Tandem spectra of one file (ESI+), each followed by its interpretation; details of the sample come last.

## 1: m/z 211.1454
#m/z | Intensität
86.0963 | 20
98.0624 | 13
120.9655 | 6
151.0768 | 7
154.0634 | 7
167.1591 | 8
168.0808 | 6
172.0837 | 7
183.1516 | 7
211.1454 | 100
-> Tentative composition C11H19N2O2+. Retention 11.9 min.

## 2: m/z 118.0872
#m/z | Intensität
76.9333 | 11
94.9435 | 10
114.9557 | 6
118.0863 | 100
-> Composition C5H12NO2+; not identified further. This scan alone may not settle the call. Retention 12.2 min.

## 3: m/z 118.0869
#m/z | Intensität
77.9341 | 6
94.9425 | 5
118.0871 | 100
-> Tentative composition C5H12NO2+. Retention 12.2 min.

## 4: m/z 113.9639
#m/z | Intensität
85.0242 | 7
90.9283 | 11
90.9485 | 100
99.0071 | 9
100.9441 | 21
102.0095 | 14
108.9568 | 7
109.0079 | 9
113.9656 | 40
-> Reads as inorganic or metal-containing ion. (p = 0.80). Retention 12.5 min.

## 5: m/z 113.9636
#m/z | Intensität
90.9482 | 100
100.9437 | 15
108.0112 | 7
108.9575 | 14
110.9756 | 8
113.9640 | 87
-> Probably not a sample metabolite as such: iron adduct ion, FeC2H4NO+. (p = 0.96). Retention 12.5 min.

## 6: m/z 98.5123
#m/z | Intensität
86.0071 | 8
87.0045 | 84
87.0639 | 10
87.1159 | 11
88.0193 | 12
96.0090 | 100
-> Not annotated. Retention 12.5 min.

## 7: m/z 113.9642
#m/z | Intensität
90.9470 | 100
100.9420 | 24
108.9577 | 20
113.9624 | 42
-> Probably not a sample metabolite as such: iron adduct ion, FeC2H4NO+. (p = 0.96). Retention 12.5 min.

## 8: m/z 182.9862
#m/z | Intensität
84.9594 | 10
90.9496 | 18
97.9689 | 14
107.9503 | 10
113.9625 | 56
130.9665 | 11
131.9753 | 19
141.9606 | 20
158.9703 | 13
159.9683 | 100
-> Reads as inorganic or metal-containing ion. This scan alone may not settle the call. (p = 0.78). Retention 12.5 min.

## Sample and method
Source given for the study: Escherichia coli
MS platform: maXis 4G
Medium: tryptic soy broth
Material: culture supernatant
Extract: solid-phase extraction, methanol eluate
Dataset: AMG Bloom Attack
